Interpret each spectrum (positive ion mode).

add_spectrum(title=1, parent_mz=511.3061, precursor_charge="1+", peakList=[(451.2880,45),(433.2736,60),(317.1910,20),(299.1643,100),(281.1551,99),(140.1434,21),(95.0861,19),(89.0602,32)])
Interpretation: Tentative composition C31H43O6+. Retention time: 347 s. Energy setting: 30.
Assigned peaks: 433.2736 = C29H37O3+ (C2H6O3 lost); 317.1910 = C23H25O+; 299.1643 = C19H23O3+; 281.1551 = C19H21O2+; 95.0861 = C7H11+

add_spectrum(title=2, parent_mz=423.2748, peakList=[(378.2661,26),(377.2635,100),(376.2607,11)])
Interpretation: Tentative composition C24H39O6+. The spectrum may be mixed. Retention time: 348 s. Energy setting: 30.

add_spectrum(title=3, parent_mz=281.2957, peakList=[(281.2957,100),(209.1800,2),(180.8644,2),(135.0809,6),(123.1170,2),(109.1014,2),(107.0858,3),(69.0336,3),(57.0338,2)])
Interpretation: Small ions: 123.1170 C9H15+, 109.1014 C8H13+, 69.0336 C4H5O+, 57.0338 C3H5O+. Retention time: 353 s. Energy setting: 30.

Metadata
Source: Thermus thermophilus
MS platform: Thermo Orbitrap Exploris 120
Material: sterilized milk culture
Treatment: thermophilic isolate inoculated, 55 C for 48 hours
Strain: isolate AR1
Method: positive ion mode
Group: thermophile
This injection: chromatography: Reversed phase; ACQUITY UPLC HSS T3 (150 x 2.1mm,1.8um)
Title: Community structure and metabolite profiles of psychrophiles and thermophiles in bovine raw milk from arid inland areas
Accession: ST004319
